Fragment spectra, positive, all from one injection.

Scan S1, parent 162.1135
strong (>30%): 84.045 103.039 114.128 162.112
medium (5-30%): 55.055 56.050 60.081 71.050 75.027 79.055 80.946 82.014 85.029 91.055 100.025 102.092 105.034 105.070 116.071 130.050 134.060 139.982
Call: Best ion formula, uncertain: C7H16NO3+. (p = 0.88). It comes off at 132 s.
Assigned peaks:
55.055 = C4H7+ loss of C3H9NO3
56.050 = C3H6N+ loss of C4H10O3
60.081 = C3H10N+ loss of C4H6O3
71.050 = C4H7O+ loss of C3H9NO2
79.055 = C6H7+ loss of CH9NO3
84.045 = C4H6NO+ loss of C3H10O2
85.029 = C4H5O2+ loss of C3H11NO
91.055 = C7H7+ loss of H9NO3
102.092 = C5H12NO+ loss of C2H4O2
103.039 = C4H7O3+ loss of C3H9N
116.071 = C5H10NO2+ loss of C2H6O
162.112 = C7H16NO3+ precursor

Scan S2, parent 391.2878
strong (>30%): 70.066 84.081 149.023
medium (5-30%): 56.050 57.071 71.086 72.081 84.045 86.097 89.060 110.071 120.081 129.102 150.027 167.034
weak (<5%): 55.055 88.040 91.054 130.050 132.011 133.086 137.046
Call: By mass alone: 120.081 C8H10N+, 110.071 C5H8N3+, 89.060 C4H9O2+, 86.097 C5H12N+, 84.081 C5H10N+, 84.045 C4H6NO+, 72.081 C4H10N+, 71.086 C5H11+, 70.066 C4H8N+, 57.071 C4H9+, 56.050 C3H6N+. No confident formula. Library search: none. It comes off at 142 s.

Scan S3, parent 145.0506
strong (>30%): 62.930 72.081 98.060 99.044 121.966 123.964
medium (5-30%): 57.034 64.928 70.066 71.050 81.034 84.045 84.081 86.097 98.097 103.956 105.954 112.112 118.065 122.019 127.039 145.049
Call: Mass differences fit CH2O2 to 99.044, C2H2O3 to 71.050. By mass alone: 99.044 C5H7O2+, 84.045 C4H6NO+, 81.034 C5H5O+, 71.050 C4H7O+, 57.034 C3H5O+. No confident formula. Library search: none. It comes off at 134 s.

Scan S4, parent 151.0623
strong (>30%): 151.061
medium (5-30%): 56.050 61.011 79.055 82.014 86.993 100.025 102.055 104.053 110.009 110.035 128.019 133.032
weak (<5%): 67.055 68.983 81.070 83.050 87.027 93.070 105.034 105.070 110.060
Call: The ion is C6H7N4O+. It comes off at 127 s.

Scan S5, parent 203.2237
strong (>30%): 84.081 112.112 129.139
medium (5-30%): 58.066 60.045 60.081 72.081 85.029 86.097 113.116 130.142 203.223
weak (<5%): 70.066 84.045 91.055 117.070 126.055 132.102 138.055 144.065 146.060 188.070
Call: Likely Spermine, NCCCNCCCCNCCCN (C10H26N4, [M+H]+). Likely class: Organonitrogen compounds. (p = 0.89). It comes off at 120 s.
Assigned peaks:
58.066 = C3H8N+ loss of C7H19N3
60.081 = C3H10N+ loss of C7H17N3
70.066 = C4H8N+ loss of C6H19N3
72.081 = C4H10N+ loss of C6H17N3
84.081 = C5H10N+ loss of C5H17N3
86.097 = C5H12N+ loss of C5H15N3
129.139 = C7H17N2+ (*CCCCNCCCN)
203.223 = C10H27N4+ precursor
Structure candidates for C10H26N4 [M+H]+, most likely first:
Spermine, NCCCNCCCCNCCCN: 0.89
not listed: 0.11

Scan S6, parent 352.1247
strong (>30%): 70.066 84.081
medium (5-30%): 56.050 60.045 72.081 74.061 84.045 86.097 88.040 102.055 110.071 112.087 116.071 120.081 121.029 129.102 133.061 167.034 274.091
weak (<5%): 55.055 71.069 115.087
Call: Best ion formula, uncertain: C13H22NO10+. (p = 0.55). It comes off at 122 s.
Assigned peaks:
55.055 = C4H7+
56.050 = C3H6N+
60.045 = C2H6NO+
70.066 = C4H8N+
72.081 = C4H10N+
74.061 = C3H8NO+
84.045 = C4H6NO+
84.081 = C5H10N+
86.097 = C5H12N+
88.040 = C3H6NO2+
102.055 = C4H8NO2+
116.071 = C5H10NO2+
120.081 = C8H10N+
121.029 = C7H5O2+
167.034 = C8H7O4+ loss of C5H15NO6
274.091 = C11H16NO7+ loss of C2H6O3
Structure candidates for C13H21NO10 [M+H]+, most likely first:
N-Acetyl-9-O-acetylneuraminic acid, CC(=O)NC1C(O)CC(O)(C(=O)O)OC1C(O)C(O)COC(C)=O: 0.18
CC(=O)NC1C(OC(C)=O)CC(O)(C(=O)O)OC1C(O)C(O)CO: 0.06
7-O-Acetyl-N-acetylneuraminic acid, CC(=O)NC1C(O)CC(O)(C(=O)O)OC1C(OC(C)=O)C(O)CO: 0.05
CC(=O)NC1C(O)CC(OC(C)=O)(C(=O)O)OC1C(O)C(O)CO: 0.03
CC(=O)N(C(C)=O)C1C(O)CC(O)(C(=O)O)OC1C(O)C(O)CO: 0.03
not listed: 0.65

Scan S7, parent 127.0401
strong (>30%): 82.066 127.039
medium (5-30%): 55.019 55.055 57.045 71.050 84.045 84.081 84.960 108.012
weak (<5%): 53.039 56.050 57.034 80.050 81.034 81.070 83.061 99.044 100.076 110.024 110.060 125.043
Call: Mass differences fit CO to 99.044, CH2O2 to 81.034, C2H2O3 to 53.039. By mass alone: 99.044 C5H7O2+, 81.034 C5H5O+, 71.050 C4H7O+, 57.045 C2H5N2+, 57.034 C3H5O+, 55.055 C4H7+, 55.019 C3H3O+, 53.039 C4H5+. No confident formula. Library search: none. It comes off at 137 s.

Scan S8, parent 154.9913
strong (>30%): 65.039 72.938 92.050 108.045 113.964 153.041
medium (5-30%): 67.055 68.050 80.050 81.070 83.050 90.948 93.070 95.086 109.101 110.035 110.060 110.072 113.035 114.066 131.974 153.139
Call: Probably not a sample metabolite as such: iron adduct ion, FeC4H7N2O+. A better scan would help confirm this. (p = 0.85). It comes off at 142 s.

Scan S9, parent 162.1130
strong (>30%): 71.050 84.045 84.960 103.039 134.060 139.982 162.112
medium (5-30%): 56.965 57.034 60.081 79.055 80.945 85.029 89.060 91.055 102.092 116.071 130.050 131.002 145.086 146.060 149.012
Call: The ion is C7H16NO3+. It comes off at 121 s.

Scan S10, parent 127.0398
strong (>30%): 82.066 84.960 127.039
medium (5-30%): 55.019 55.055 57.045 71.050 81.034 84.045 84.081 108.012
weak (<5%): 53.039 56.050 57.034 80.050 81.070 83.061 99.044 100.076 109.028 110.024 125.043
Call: Mass differences fit CO to 99.044, CH2O2 to 81.034, C2H2O3 to 53.039. By mass alone: 99.044 C5H7O2+, 81.034 C5H5O+, 71.050 C4H7O+, 57.045 C2H5N2+, 57.034 C3H5O+, 55.055 C4H7+, 55.019 C3H3O+, 53.039 C4H5+. No confident formula. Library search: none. It comes off at 126 s.

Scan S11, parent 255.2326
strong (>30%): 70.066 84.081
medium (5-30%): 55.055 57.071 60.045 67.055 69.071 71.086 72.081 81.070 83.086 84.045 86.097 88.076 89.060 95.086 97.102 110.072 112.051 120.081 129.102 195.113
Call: By mass alone: 97.102 C7H13+, 95.086 C7H11+, 89.060 C4H9O2+, 83.086 C6H11+, 81.070 C6H9+, 71.086 C5H11+, 69.071 C5H9+, 67.055 C5H7+, 57.071 C4H9+, 55.055 C4H7+. No confident formula. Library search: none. It comes off at 121 s.

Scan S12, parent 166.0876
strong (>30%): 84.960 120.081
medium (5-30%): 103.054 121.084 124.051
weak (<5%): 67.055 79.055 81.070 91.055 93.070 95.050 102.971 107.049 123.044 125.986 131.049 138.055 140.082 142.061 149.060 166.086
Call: Tentatively Phenylalanine, NC(Cc1ccccc1)C(=O)O (C9H11NO2, [M+H]+). (p = 0.56). It comes off at 136 s.
Assigned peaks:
103.054 = C8H7+ loss of CH5NO2
120.081 = C8H10N+ loss of CH2O2
166.086 = C9H12NO2+ precursor
Structure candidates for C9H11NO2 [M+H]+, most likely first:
Phenylalanine, NC(Cc1ccccc1)C(=O)O: 0.56
not listed: 0.44

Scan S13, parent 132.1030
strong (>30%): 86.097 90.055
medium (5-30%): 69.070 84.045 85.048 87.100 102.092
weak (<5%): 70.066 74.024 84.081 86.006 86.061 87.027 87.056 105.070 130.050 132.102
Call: [M+H]+ of C6H13NO2; a weak lead is Leucine, CC(C)CC(N)C(=O)O or something close to it. Likely class: Carboxylic acids and derivatives. (p = 0.65). It comes off at 135 s.
Assigned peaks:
69.070 = C5H9+ loss of CH5NO2
84.045 = C4H6NO+ loss of C2H8O
86.097 = C5H12N+ loss of CH2O2
90.055 = C3H8NO2+ loss of C3H6
102.092 = C5H12NO+ loss of CH2O
132.102 = C6H14NO2+ precursor
Structure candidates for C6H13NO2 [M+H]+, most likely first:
Leucine, CC(C)CC(N)C(=O)O: 0.65
Isoleucine, CCC(C)C(N)C(=O)O: 0.05
not listed: 0.30

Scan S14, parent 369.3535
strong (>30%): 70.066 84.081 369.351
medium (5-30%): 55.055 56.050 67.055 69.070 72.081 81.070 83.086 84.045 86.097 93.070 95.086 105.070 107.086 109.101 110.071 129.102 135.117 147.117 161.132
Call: By mass alone: 161.132 C12H17+, 147.117 C11H15+, 135.117 C10H15+, 110.071 C5H8N3+, 109.101 C8H13+, 107.086 C8H11+, 105.070 C8H9+, 95.086 C7H11+, 93.070 C7H9+, 86.097 C5H12N+, 84.081 C5H10N+, 84.045 C4H6NO+, 83.086 C6H11+, 81.070 C6H9+, 72.081 C4H10N+, 70.066 C4H8N+, 69.070 C5H9+, 67.055 C5H7+, 56.050 C3H6N+, 55.055 C4H7+. No confident formula. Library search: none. It comes off at 127 s.

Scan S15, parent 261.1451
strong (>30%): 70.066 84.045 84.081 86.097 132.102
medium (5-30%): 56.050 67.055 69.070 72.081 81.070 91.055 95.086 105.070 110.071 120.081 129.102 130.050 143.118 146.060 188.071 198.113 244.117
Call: [M+H]+ of C11H20N2O5; a weak lead is gamma-Glutamylleucine, CC(C)CC(NC(=O)CCC(N)C(=O)O)C(=O)O or something close to it. Likely class: Carboxylic acids and derivatives. (p = 0.58). It comes off at 121 s.
Assigned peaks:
56.050 = C3H6N+
67.055 = C5H7+ loss of C6H14N2O5
69.070 = C5H9+ loss of C6H12N2O5
70.066 = C4H8N+ loss of C7H13NO5
72.081 = C4H10N+ loss of C7H11NO5
81.070 = C6H9+ loss of C5H12N2O5
84.045 = C4H6NO+ loss of C7H15NO4
84.081 = C5H10N+ loss of C6H11NO5
86.097 = C5H12N+ loss of C6H9NO5
91.055 = C7H7+ loss of C4H14N2O5
95.086 = C7H11+ loss of C4H10N2O5
105.070 = C8H9+ loss of C3H12N2O5
120.081 = C8H10N+ loss of C3H11NO5
129.102 = C6H13N2O+ loss of C5H8O4
130.050 = C5H8NO3+ loss of C6H13NO2
132.102 = C6H14NO2+ loss of C5H7NO3
143.118 = C7H15N2O+ loss of C4H6O4
146.060 = C9H8NO+ loss of C2H13NO4
198.113 = C10H16NO3+ loss of CH5NO2
Structure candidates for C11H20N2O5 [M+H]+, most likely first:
gamma-Glutamylleucine, CC(C)CC(NC(=O)CCC(N)C(=O)O)C(=O)O: 0.21
gamma-Glu-Ile, CCC(C)C(NC(=O)CCC(N)C(=O)O)C(=O)O: 0.17
2-[[(4S)-4-amino-4-carboxybutanoyl]amino]hexanoic acid, CCCCC(NC(=O)CCC(N)C(=O)O)C(=O)O: 0.03
not listed: 0.59

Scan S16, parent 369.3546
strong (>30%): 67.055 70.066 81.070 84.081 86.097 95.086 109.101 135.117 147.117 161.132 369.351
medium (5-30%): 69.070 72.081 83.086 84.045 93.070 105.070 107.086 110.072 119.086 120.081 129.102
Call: By mass alone: 161.132 C12H17+, 147.117 C11H15+, 135.117 C10H15+, 120.081 C8H10N+, 119.086 C9H11+, 110.072 C5H8N3+, 109.101 C8H13+, 107.086 C8H11+, 105.070 C8H9+, 95.086 C7H11+, 93.070 C7H9+, 86.097 C5H12N+, 84.081 C5H10N+, 84.045 C4H6NO+, 83.086 C6H11+, 81.070 C6H9+, 72.081 C4H10N+, 70.066 C4H8N+, 69.070 C5H9+, 67.055 C5H7+. No confident formula. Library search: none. It comes off at 138 s.

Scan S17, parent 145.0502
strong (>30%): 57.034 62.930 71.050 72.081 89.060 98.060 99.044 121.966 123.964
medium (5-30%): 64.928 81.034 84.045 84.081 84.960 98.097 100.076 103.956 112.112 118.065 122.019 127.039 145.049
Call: Mass differences fit H2O to 127.039, CH2O2 to 99.044, CH2O2 + H2O to 81.034, C2H2O3 to 71.050. By mass alone: 99.044 C5H7O2+, 89.060 C4H9O2+, 84.045 C4H6NO+, 81.034 C5H5O+, 71.050 C4H7O+, 57.034 C3H5O+. No confident formula. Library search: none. It comes off at 124 s.

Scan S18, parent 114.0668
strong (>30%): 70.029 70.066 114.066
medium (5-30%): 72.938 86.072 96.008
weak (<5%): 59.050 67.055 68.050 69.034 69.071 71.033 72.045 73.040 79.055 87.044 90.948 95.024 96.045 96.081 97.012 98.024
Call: Best ion formula, uncertain: C4H8N3O+. It comes off at 119 s.

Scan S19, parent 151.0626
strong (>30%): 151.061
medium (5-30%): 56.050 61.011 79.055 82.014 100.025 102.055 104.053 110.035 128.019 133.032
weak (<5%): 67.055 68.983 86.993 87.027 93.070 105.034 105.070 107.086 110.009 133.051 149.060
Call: The ion is C6H7N4O+. It comes off at 137 s.

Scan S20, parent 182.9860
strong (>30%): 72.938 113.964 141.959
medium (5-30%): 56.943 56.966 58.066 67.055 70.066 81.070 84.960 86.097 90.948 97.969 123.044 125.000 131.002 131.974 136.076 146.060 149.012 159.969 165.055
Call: Likely inorganic or metal-containing ion. (p = 0.80). It comes off at 123 s.

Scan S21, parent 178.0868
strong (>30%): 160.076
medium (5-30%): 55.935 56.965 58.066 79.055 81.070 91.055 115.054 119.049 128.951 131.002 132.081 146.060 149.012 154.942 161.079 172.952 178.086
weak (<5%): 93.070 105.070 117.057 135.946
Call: Likely 5-Hydroxytryptophol, OCCc1c[nH]c2ccc(O)cc12 (C10H11NO2, [M+H]+). (p = 0.86). It comes off at 120 s.
Assigned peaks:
58.066 = C3H8N+ loss of C7H4O2
79.055 = C6H7+ loss of C4H5NO2
81.070 = C6H9+ loss of C4H3NO2
91.055 = C7H7+ loss of C3H5NO2
93.070 = C7H9+ loss of C3H3NO2
105.070 = C8H9+ loss of C2H3NO2
115.054 = C9H7+ loss of CH5NO2
119.049 = C8H7O+ loss of C2H5NO
132.081 = C9H10N+ loss of CH2O2
146.060 = C9H8NO+ loss of CH4O
160.076 = C10H10NO+ loss of H2O
178.086 = C10H12NO2+ precursor
Structure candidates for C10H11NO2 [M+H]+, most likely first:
5-Hydroxytryptophol, OCCc1c[nH]c2ccc(O)cc12: 0.86
not listed: 0.14

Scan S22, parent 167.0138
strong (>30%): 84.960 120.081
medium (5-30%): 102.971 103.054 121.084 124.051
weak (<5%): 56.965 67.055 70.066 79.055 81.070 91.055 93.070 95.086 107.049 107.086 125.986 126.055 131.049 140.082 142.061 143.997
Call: Probably not a sample metabolite as such: calcium adduct ion, CaC5H7N2O2+. A better scan would help confirm this. (p = 0.78). It comes off at 129 s.

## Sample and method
Organism: Mus musculus
MS platform: Q Exactive Plus
Intestine segment position: A
Material: large intestine tissue
Treatment: none (uninfected)
Time: 10 days of treatment
Health: uninfected
Title: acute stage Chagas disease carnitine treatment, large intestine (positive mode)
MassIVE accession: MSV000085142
